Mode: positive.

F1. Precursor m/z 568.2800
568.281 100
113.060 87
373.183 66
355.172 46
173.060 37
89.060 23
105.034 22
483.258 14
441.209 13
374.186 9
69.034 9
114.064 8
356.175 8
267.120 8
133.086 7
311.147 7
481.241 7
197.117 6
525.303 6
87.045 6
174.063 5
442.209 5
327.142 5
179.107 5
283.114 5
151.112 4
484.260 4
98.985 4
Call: Fragments with one fitting formula: 89.060 C4H9O2+, 87.045 C4H7O2+, 69.034 C4H5O+. tR 833 s.

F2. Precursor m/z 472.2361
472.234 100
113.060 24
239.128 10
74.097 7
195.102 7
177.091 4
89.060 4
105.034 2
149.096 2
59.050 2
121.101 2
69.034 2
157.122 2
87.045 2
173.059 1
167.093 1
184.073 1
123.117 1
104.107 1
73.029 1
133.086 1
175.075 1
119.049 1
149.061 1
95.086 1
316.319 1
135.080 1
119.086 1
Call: Fragments with one fitting formula: 121.101 C9H13+, 89.060 C4H9O2+, 87.045 C4H7O2+, 74.097 C4H12N+, 69.034 C4H5O+, 59.050 C3H7O+. Ranked ion formulas (unconfirmed): C23H38NO7S+, score 0.44. tR 837 s.

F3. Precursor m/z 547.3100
113.060 100 C6H9O2+
197.117 32 C11H17O3+
241.143 32 C13H21O4+
545.236 24
179.107 21 C11H15O2+
151.112 14 C10H15O+
89.060 12 C4H9O2+
114.063 6
239.128 5 C13H19O4+
133.086 5
105.034 5 C7H5O+
242.146 5
123.117 5 C9H15+
169.122 5 C10H17O2+
198.121 5
87.045 3
180.110 3
119.086 2
104.108 2
135.081 2
173.061 2
195.101 2
177.091 2
109.102 2
152.115 2
355.173 2
175.075 1
487.243 1
Call: Tentative composition C27H47O11+. (p = 0.51). tR 839 s.

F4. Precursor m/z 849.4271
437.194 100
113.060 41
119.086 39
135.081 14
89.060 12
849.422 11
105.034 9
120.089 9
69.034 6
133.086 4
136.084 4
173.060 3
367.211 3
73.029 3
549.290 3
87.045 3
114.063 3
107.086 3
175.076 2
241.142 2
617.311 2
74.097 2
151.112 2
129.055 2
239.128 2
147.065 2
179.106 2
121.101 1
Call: Fragments with one fitting formula: 119.086 C9H11+, 113.060 C6H9O2+, 89.060 C4H9O2+, 69.034 C4H5O+. tR 844 s.

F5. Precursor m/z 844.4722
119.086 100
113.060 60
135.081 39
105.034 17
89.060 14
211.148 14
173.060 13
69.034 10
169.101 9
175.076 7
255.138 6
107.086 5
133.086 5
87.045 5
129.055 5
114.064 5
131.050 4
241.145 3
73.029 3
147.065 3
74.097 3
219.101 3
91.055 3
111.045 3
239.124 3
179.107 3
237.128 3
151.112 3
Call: Fragments with one fitting formula: 169.101 C13H13+, 119.086 C9H11+, 107.086 C8H11+, 89.060 C4H9O2+, 87.045 C4H7O2+, 69.034 C4H5O+. tR 844 s.

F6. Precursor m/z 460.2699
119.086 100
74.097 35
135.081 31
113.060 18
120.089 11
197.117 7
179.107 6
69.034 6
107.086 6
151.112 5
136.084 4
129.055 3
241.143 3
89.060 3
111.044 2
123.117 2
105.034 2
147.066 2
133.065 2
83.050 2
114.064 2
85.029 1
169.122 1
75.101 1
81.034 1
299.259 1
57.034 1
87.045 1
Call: Ranked ion formulas (unconfirmed): C26H38NO6+, score 0.77. Assuming C26H38NO6+: main product ions: 197.117 C11H17O3+, 179.107 C11H15O2+, 151.112 C10H15O+, 135.081 C9H11O+, 119.086 C9H11+, 113.060 C6H9O2+, 107.086 C8H11+, 74.097 C4H12N+, 69.034 C4H5O+. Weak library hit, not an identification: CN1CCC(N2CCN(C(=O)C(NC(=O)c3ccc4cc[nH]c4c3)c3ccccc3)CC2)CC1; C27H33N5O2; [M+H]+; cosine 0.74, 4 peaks. tR 848 s.

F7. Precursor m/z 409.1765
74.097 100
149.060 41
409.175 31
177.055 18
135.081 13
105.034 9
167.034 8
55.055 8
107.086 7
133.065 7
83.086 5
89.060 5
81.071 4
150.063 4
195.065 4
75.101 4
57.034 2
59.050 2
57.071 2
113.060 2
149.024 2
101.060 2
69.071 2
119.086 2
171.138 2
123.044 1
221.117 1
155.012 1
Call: Ranked ion formulas (unconfirmed): C23H25N2O5+, score 0.67. The first would be C23H24N2O5 as [M+H]+. Assuming C23H25N2O5+: peaks explained: 195.065 C10H11O4+, 177.055 C10H9O3+, 167.034 C8H7O4+, 149.060 C9H9O2+, 135.081 C9H11O+, 133.065 C9H9O+, 107.086 C8H11+, 105.034 C7H5O+, 83.086 C6H11+, 81.071 C6H9+, 74.097 C4H12N+, 55.055 C4H7+. tR 848 s.

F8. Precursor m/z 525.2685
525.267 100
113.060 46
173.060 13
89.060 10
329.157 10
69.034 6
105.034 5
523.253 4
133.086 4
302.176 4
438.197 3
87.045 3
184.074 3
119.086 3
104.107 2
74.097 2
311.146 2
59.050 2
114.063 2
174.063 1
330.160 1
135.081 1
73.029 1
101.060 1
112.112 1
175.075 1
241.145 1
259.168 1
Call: Fragments with one fitting formula: 119.086 C9H11+, 104.107 C5H14NO+, 89.060 C4H9O2+, 87.045 C4H7O2+, 69.034 C4H5O+. tR 849 s.

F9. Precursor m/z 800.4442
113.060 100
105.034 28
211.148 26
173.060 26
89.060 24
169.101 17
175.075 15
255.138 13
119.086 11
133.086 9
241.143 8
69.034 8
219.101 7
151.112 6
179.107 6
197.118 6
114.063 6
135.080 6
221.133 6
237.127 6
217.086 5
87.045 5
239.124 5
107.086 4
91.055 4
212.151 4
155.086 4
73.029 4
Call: Fragments with one fitting formula: 169.101 C13H13+, 119.086 C9H11+, 89.060 C4H9O2+, 69.034 C4H5O+. tR 850 s.

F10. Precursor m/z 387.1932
175.016 100
331.130 66 C17H19N2O5+ (loss of C4H8)
85.029 65 C4H5O2+
74.097 64 C4H12N+
105.070 41 C8H9+
101.060 33 C5H9O2+
83.050 31 C5H7O+
275.068 27 C13H11N2O5+ (loss of C8H16)
129.091 27 C7H13O2+
187.112 25 C13H15O+
119.049 22 C8H7O+
57.071 20 C4H9+
231.078 16 C12H11N2O3+ (loss of C9H16O2)
71.050 13 C4H7O+
113.060 13 C6H9O2+
332.133 11
89.060 11
60.082 7 C3H10N+
227.047 7 C12H7N2O3+ (loss of C9H20O2)
176.019 6
81.071 6 C6H9+
109.101 5 C8H13+
95.086 4
71.086 3
69.071 3
119.086 3
90.056 3
59.050 3
Call: Likely formula C21H26N2O5 ([M+H]+, ion C21H27N2O5+). (p = 0.70). tR 852 s.

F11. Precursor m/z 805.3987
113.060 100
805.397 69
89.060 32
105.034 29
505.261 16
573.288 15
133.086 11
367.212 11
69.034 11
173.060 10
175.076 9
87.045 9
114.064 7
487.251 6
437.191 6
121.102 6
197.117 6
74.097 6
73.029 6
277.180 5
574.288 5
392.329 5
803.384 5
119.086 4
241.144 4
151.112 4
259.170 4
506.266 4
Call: Fragments with one fitting formula: 121.102 C9H13+, 89.060 C4H9O2+, 87.045 C4H7O2+, 74.097 C4H12N+, 73.029 C3H5O2+, 69.034 C4H5O+. tR 857 s.

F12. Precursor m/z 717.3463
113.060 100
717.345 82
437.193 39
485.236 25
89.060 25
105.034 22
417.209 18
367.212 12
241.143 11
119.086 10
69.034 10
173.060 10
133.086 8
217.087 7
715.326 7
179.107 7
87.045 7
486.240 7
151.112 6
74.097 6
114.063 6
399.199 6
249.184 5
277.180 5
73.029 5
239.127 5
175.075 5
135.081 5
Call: Fragments with one fitting formula: 119.086 C9H11+, 113.060 C6H9O2+, 89.060 C4H9O2+, 87.045 C4H7O2+, 74.097 C4H12N+, 73.029 C3H5O2+, 69.034 C4H5O+. tR 858 s.

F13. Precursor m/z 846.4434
119.086 100 C9H11+
135.081 37 C9H11O+
120.089 12
69.034 6 C4H5O+
107.086 5 C8H11+
129.055 5 C6H9O3+
136.084 5
113.060 4 C6H9O2+
147.065 3
111.044 2
133.065 2
89.060 2
83.050 2
105.034 2
85.029 1
91.055 1
281.138 1
87.045 1
Call: Likely formula C24H30O6 ([2M+NH4]+, ion C48H64NO12+). This ion alone may not settle the call. (p = 0.80). tR 858 s.

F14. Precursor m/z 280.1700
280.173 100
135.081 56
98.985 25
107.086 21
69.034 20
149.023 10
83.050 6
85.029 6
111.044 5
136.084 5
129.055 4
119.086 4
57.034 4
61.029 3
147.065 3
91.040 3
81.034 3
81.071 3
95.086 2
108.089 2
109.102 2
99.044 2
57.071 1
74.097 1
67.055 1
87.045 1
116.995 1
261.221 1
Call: Fragments with one fitting formula: 119.086 C9H11+, 107.086 C8H11+, 91.040 C3H7O3+, 83.050 C5H7O+, 81.034 C5H5O+, 69.034 C4H5O+, 61.029 C2H5O2+, 57.034 C3H5O+. tR 858 s.

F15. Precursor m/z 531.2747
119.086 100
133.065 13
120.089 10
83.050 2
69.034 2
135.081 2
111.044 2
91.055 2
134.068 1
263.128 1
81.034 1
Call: Fragments with one fitting formula: 119.086 C9H11+. Ranked ion formulas (unconfirmed): C25H43N2O8S+, score 0.13. tR 860 s.

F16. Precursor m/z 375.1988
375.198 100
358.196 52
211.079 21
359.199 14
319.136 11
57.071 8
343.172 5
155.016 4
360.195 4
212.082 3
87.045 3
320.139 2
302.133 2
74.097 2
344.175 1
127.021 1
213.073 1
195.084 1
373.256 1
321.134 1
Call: Losses from the precursor: C4H8 to 319.136. Fragments with one fitting formula: 87.045 C4H7O2+, 57.071 C4H9+. tR 860 s.

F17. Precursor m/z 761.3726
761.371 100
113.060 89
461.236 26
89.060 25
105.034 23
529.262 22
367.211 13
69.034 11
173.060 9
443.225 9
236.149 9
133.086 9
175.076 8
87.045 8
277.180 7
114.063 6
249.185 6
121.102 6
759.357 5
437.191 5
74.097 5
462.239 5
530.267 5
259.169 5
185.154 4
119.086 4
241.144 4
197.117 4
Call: Fragments with one fitting formula: 121.102 C9H13+, 89.060 C4H9O2+, 87.045 C4H7O2+, 74.097 C4H12N+, 69.034 C4H5O+. tR 860 s.

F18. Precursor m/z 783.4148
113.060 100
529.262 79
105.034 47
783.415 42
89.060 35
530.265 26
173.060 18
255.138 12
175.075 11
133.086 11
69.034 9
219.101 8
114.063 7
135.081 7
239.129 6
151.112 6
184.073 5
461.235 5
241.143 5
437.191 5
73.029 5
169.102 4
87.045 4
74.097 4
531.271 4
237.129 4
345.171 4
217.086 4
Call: Fragments with one fitting formula: 89.060 C4H9O2+, 69.034 C4H5O+. tR 860 s.

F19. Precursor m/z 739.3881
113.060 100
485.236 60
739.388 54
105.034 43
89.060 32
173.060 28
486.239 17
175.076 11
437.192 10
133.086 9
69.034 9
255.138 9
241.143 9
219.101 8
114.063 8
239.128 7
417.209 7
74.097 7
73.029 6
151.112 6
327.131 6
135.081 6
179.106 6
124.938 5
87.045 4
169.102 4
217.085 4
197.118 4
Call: Fragments with one fitting formula: 113.060 C6H9O2+, 89.060 C4H9O2+, 74.097 C4H12N+, 73.029 C3H5O2+, 69.034 C4H5O+. tR 861 s.

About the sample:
Species: Theonella swinhoei
Acquired on: Q Exactive
Run details: strain: yellow chemotype
Project: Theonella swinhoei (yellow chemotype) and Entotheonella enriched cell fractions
